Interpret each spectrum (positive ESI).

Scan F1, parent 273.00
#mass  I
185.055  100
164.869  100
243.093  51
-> Likely inorganic or metal-containing ion. This scan alone may not settle the call. It comes off at 28 s.

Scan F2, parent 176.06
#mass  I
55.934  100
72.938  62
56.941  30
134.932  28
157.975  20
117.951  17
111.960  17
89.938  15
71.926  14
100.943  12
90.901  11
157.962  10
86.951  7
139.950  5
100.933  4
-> Likely inorganic or metal-containing ion. This scan alone may not settle the call. It comes off at 29 s.

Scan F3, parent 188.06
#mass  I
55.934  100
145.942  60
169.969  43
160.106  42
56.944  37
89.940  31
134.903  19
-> Likely inorganic or metal-containing ion. This scan alone may not settle the call. It comes off at 29 s.

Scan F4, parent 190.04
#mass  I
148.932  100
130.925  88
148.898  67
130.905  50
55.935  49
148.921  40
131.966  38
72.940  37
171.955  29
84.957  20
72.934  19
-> Likely inorganic or metal-containing ion. This scan alone may not settle the call. It comes off at 29 s.

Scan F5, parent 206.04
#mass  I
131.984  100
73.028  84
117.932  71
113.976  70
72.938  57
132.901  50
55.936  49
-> Likely inorganic or metal-containing ion. It comes off at 29 s.

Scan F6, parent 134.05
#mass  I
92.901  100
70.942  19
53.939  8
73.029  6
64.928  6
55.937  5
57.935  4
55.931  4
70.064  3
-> Likely inorganic or metal-containing ion. It comes off at 29 s.

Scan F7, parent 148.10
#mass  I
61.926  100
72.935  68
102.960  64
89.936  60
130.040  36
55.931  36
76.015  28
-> Likely inorganic or metal-containing ion. This scan alone may not settle the call. It comes off at 29 s.

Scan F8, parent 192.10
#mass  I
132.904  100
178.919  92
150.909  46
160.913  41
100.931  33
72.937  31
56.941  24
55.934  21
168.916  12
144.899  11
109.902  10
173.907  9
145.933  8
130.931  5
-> Likely inorganic or metal-containing ion. It comes off at 29 s.

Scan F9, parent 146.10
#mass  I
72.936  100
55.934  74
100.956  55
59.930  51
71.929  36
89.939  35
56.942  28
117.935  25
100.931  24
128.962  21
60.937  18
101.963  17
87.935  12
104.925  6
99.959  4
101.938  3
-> Likely inorganic or metal-containing ion. It comes off at 30 s.

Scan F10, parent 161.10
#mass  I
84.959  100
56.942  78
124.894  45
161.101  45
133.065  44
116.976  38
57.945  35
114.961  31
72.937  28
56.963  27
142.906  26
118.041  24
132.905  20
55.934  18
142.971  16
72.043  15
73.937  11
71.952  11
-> Likely inorganic or metal-containing ion. It comes off at 30 s.

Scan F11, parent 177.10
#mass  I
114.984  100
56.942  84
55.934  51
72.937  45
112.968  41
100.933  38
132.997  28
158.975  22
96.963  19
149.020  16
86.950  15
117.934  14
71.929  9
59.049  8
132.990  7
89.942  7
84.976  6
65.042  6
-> Likely inorganic or metal-containing ion. It comes off at 30 s.

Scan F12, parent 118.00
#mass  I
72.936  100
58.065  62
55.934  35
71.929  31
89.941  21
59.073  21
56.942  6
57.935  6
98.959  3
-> Likely inorganic or metal-containing ion. It comes off at 30 s.

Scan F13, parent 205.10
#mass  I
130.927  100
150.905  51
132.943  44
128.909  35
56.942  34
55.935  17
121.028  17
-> Likely inorganic or metal-containing ion. This scan alone may not settle the call. It comes off at 30 s.

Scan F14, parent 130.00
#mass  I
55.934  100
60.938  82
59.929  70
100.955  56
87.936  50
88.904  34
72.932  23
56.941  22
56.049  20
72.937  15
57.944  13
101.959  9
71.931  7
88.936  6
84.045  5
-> Likely inorganic or metal-containing ion. It comes off at 30 s.

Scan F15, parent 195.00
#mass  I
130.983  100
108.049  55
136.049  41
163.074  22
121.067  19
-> Likely inorganic or metal-containing ion. This scan alone may not settle the call. It comes off at 31 s.

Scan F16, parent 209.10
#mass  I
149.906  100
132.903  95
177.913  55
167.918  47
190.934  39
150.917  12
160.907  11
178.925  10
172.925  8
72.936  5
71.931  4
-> Likely inorganic or metal-containing ion. It comes off at 31 s.

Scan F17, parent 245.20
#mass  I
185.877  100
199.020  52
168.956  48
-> Likely inorganic or metal-containing ion. This scan alone may not settle the call. It comes off at 31 s.

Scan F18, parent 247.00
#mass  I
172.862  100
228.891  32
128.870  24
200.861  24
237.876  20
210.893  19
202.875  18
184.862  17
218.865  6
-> Likely inorganic or metal-containing ion. This scan alone may not settle the call. It comes off at 31 s.

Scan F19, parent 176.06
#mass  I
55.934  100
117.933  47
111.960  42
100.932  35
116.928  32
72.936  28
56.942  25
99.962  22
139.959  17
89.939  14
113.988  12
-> Likely inorganic or metal-containing ion. It comes off at 31 s.

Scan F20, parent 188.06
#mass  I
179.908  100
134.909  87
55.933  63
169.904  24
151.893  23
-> Likely inorganic or metal-containing ion. This scan alone may not settle the call. The spectrum may be mixed. It comes off at 32 s.

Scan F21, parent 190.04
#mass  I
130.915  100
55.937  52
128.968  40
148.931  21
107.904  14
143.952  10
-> Likely inorganic or metal-containing ion. This scan alone may not settle the call. It comes off at 32 s.

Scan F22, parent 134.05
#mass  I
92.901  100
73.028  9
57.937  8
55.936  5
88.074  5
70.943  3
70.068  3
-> Likely inorganic or metal-containing ion. This scan alone may not settle the call. It comes off at 32 s.

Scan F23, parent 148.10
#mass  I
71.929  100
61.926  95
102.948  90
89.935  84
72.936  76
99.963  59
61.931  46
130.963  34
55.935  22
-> Likely inorganic or metal-containing ion. This scan alone may not settle the call. It comes off at 32 s.

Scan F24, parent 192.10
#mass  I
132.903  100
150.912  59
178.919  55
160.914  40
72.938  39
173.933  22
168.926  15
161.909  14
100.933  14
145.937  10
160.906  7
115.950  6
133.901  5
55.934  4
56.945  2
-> Likely inorganic or metal-containing ion. It comes off at 32 s.

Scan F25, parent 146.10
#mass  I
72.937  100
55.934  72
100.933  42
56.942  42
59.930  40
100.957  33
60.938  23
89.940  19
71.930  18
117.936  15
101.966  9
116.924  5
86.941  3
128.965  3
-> Likely inorganic or metal-containing ion. It comes off at 32 s.

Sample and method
Species: Mus musculus
MS platform: ABI Sciex 5600 TripleTOF
This injection: genotype: Ahr knockout (Ahr-/-); material: serum; treatment: none (chow diet); chromatography: Reversed phase; ACQUITY UPLC BEH C18 (100 x 2.1mm,1.7um)
Project: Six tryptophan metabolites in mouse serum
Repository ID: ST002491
